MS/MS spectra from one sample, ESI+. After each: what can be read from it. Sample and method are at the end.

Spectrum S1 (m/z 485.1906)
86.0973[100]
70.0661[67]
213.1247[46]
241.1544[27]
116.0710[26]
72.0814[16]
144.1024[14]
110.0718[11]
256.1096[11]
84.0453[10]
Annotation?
Small ions: 144.1024 C7H14NO2+, 116.0710 C5H10NO2+, 86.0973 C5H12N+, 72.0814 C4H10N+, 70.0661 C4H8N+. Possible markers: 86.0973 (leucine or isoleucine immonium), 70.0661 (proline immonium). No confident formula. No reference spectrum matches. Elutes at 9.0 min.

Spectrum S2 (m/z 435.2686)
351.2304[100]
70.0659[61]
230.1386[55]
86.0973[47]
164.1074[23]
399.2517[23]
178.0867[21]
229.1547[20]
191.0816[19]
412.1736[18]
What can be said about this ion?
Small ions: 86.0973 C5H12N+, 70.0659 C4H8N+. Possible markers: 86.0973 (leucine or isoleucine immonium), 70.0659 (proline immonium). No confident formula. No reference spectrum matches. Elutes at 9.0 min.

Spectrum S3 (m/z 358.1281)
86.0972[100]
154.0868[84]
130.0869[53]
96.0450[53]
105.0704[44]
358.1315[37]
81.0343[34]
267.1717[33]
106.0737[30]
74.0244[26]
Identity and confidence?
Best ion formula, uncertain: C19H20NO6+. Another ion of the same compound would help confirm this. Elutes at 9.0 min.

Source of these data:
Source given for the study: cereal vinegar sediment (food)
Acquired on: Q Exactive HF-X
Preparation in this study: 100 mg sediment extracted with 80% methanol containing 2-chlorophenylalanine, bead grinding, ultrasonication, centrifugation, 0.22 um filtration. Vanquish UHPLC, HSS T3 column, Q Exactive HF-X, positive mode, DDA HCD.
Material: cereal vinegar sediment
Method: positive mode, HSS T3, Q Exactive HF-X
Extract: 80% methanol
Dataset: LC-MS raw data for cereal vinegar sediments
Keywords: cereal vinegar sediment, LC-MS
Accession: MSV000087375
